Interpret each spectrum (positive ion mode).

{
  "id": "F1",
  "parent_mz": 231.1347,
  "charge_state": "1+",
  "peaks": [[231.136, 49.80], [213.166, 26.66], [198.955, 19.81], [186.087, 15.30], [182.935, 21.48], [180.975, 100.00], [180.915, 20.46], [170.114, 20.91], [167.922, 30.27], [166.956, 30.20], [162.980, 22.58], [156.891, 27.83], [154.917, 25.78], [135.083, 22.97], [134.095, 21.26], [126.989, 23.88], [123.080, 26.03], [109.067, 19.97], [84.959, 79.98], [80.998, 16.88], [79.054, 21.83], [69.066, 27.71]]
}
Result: Not annotated. Retention 378 s.

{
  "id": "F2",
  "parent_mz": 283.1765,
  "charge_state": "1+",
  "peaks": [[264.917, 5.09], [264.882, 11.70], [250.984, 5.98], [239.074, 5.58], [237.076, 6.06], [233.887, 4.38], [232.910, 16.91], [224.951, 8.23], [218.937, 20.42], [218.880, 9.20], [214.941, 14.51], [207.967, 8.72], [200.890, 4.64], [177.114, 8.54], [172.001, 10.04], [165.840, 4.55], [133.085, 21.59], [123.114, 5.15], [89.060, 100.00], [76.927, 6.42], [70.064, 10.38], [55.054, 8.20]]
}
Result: Not annotated. Retention 381 s.

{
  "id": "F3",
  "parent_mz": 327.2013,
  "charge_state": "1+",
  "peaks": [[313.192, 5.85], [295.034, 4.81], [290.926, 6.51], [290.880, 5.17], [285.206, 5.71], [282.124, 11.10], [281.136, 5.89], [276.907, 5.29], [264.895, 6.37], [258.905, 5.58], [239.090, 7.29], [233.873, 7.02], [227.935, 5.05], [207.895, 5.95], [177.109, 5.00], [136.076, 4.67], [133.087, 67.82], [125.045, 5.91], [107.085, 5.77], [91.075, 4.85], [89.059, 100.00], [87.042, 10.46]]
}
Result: Tentatively heptaethylene glycol, OCCOCCOCCOCCOCCOCCOCCO (C14H30O8, [M+H]+). Likely class: Organooxygen compounds. Retention 418 s.
Peaks: 87.042 C4H7O2+; 89.059 C4H9O2+; 91.075 C4H11O2+; 107.085 C8H11+; 125.045 C3H9O5+; 133.087 C6H13O3+
Possible structures for C14H30O8 [M+H]+ (probability): heptaethylene glycol, OCCOCCOCCOCCOCCOCCOCCO, p=58%; other, p=42%

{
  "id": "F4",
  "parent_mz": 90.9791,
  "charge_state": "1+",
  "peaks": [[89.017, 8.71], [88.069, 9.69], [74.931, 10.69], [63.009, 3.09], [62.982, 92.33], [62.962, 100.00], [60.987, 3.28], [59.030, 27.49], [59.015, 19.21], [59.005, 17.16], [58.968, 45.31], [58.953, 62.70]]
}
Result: Likely inorganic or metal-containing ion. Retention 422 s.

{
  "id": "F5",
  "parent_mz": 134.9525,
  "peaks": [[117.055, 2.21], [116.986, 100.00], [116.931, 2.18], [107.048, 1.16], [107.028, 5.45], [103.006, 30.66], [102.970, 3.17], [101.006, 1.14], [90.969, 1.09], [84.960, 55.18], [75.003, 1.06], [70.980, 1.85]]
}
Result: Likely inorganic or metal-containing ion. Retention 393 s.

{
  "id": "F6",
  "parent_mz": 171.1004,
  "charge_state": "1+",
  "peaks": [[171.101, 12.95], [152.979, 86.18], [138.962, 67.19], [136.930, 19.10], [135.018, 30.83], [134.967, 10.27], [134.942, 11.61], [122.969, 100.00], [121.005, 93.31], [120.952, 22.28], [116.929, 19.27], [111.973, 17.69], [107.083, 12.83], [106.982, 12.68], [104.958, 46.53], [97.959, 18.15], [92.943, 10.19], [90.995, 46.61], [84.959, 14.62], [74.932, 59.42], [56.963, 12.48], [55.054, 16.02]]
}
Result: Precursor loses CH2O2 + H2O to 107.083. Retention 410 s.

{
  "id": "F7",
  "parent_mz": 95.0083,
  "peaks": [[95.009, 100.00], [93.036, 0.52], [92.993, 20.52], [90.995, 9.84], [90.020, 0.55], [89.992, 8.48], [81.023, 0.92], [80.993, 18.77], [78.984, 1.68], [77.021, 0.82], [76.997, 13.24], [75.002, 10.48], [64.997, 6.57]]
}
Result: Precursor loses H2O to 76.997, HF to 75.002, CH2O to 64.997. Retention 406 s.

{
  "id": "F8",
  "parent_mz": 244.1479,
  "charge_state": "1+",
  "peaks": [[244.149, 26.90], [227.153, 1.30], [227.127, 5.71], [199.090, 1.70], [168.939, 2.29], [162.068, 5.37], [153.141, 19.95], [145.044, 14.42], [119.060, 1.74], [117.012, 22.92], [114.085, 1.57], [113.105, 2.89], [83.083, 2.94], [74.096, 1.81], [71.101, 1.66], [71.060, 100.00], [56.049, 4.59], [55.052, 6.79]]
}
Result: Formula candidates: C11H22N3OS+ (score 0.63, explains 69%). If right, neutral C11H21N3OS, [M+H]+. If C11H22N3OS+: fragment formulas: 162.068 C5H12N3OS+, 145.044 C5H9N2OS+, 117.012 C3H5N2OS+, 71.060 C3H7N2+, 56.049 C3H6N+, 55.052 C4H7+. Retention 362 s.

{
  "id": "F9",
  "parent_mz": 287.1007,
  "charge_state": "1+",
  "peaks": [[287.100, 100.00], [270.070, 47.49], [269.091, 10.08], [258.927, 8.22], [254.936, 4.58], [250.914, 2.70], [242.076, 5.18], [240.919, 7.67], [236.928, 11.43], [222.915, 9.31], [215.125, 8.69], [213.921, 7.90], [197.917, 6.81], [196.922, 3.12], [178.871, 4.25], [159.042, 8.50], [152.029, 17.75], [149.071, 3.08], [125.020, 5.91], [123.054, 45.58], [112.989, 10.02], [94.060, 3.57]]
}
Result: Tentatively Phenylacetylglutamine, NC(=O)CCC(NC(=O)Cc1ccccc1)C(=O)O (C13H16N2O4, [M+Na]+). Likely class: Carboxylic acids and derivatives. Retention 395 s.
Peaks: 125.020 C4H6NaO3+; 149.071 C8H9N2O+; 159.042 C8H8NaO2+; 242.076 C12H13NNaO3+; 269.091 C13H14N2NaO3+; 270.070 C13H13NNaO4+; 287.100 precursor
Possible structures for C13H16N2O4 [M+Na]+ (probability): Phenylacetylglutamine, NC(=O)CCC(NC(=O)Cc1ccccc1)C(=O)O, p=58%; other, p=42%

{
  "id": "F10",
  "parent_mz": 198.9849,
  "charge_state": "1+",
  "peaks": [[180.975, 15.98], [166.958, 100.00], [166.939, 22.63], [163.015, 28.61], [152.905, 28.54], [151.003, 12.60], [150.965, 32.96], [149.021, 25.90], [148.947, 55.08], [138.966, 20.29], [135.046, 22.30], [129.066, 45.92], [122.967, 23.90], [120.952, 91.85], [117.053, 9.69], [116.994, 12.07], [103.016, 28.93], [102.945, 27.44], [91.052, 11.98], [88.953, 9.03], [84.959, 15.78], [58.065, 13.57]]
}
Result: Likely inorganic or metal-containing ion. This scan alone may not settle the call. Retention 355 s.

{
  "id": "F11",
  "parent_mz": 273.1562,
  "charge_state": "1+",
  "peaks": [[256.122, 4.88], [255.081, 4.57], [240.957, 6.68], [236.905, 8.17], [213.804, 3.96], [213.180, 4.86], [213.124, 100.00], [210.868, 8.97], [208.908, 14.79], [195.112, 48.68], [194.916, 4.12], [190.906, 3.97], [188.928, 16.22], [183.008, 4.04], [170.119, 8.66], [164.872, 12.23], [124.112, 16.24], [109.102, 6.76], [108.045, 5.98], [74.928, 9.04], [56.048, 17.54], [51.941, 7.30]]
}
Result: Formula candidates: C16H21N2O2+ (score 0.11, explains 47%). Retention 359 s.

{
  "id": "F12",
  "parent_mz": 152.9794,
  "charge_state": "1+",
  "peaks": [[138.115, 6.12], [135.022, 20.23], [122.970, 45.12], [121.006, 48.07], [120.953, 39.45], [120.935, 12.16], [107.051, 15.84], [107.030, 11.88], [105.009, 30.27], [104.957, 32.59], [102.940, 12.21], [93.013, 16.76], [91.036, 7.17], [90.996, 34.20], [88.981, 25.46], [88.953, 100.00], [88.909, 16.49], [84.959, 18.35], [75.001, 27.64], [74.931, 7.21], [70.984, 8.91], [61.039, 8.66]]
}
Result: Precursor loses CH2O to 122.970, CH4O to 120.953. Retention 444 s.

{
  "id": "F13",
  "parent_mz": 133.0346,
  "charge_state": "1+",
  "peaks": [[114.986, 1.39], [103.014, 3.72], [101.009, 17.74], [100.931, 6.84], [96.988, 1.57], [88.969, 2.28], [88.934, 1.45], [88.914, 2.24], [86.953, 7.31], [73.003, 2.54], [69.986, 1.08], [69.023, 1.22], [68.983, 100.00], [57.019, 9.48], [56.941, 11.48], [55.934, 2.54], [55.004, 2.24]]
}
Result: Likely magnesium adduct ion: MgC3H9O4+. Retention 386 s.

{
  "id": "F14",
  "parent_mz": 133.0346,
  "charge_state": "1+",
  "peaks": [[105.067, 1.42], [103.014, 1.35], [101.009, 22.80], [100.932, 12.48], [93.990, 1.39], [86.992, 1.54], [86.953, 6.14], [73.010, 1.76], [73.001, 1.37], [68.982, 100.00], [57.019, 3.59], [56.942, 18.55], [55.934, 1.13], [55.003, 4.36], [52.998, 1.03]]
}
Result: Likely magnesium adduct ion: MgC3H9O4+. Retention 417 s.

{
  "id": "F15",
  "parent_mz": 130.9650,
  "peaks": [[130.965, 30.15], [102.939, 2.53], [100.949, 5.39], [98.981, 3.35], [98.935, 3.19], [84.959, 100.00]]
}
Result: Likely inorganic or metal-containing ion. Retention 419 s.

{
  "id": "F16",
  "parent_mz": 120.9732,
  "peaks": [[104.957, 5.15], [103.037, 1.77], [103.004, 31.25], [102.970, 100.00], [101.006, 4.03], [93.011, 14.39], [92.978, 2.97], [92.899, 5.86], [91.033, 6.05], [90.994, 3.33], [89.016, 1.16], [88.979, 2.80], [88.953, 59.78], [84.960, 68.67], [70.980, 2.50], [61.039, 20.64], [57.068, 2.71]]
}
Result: Likely inorganic or metal-containing ion. Retention 352 s.

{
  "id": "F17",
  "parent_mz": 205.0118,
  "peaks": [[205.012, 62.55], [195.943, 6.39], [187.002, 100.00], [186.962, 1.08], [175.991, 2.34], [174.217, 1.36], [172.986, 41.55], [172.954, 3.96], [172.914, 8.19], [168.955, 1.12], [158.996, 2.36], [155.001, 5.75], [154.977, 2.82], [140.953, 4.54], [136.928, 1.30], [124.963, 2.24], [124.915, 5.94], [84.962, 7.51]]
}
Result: Likely inorganic or metal-containing ion. This scan alone may not settle the call. Retention 403 s.

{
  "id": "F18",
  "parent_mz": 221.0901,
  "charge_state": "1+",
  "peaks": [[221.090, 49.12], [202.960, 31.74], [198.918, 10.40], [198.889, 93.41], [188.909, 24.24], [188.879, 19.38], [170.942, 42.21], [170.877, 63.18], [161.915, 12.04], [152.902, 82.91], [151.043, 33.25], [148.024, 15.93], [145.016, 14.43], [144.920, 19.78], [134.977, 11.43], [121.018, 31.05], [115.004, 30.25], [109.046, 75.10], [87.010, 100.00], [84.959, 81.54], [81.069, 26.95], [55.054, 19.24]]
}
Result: No annotation. Retention 353 s.

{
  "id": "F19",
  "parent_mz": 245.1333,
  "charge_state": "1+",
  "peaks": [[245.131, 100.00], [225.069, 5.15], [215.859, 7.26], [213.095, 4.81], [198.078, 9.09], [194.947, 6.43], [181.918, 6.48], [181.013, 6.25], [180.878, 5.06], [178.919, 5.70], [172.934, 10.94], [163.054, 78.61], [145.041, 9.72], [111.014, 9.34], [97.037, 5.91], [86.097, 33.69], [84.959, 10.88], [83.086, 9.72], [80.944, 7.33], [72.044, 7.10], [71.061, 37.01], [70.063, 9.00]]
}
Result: Unassigned. Retention 439 s.

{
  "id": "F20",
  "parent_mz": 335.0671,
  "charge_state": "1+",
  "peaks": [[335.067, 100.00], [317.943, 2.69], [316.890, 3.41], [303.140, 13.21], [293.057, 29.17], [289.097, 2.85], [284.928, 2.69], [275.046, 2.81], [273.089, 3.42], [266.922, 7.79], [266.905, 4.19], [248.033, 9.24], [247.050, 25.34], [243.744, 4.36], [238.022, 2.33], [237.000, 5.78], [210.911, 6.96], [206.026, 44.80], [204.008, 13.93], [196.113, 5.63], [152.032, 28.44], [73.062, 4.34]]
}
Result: Tentatively Acetaminophen mercapturate, CC(=O)Nc1ccc(O)c(SCC(NC(C)=O)C(=O)O)c1 (C13H16N2O5S, [M+Na]+). Retention 376 s.
Peaks: 275.046 C11H12N2NaO3S+; 293.057 C11H14N2NaO4S+; 335.067 precursor
Possible structures for C13H16N2O5S [M+Na]+ (probability): Acetaminophen mercapturate, CC(=O)Nc1ccc(O)c(SCC(NC(C)=O)C(=O)O)c1, p=70%; other, p=30%

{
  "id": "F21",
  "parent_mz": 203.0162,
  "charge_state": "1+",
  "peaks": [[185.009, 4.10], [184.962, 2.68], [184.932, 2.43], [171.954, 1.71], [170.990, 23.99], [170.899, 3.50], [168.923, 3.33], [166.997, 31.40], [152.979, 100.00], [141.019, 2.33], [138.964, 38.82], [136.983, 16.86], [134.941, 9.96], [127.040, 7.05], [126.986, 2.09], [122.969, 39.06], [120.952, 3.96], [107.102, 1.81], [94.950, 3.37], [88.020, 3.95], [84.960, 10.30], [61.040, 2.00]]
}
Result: Likely inorganic or metal-containing ion. Retention 433 s.

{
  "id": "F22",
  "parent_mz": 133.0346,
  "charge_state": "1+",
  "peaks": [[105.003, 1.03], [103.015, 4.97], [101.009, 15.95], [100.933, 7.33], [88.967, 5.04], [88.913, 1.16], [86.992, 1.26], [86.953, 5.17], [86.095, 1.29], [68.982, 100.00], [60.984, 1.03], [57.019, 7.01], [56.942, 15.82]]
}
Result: Likely magnesium adduct ion: MgC3H9O4+. Retention 354 s.

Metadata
Species: Mus musculus
Instrument: 6545 Q-TOF LC/MS
Study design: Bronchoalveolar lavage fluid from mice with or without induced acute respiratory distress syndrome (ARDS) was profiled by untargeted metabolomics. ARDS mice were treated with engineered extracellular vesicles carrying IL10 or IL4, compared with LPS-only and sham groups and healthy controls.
Health: ARDS model
Latitude and longitude as deposited: 40.00 N, 83.02 W
Treatment: sham (no EV treatment)
Material: bronchoalveolar lavage fluid
Extract: chloroform-methanol-water (1:3:1)
Project: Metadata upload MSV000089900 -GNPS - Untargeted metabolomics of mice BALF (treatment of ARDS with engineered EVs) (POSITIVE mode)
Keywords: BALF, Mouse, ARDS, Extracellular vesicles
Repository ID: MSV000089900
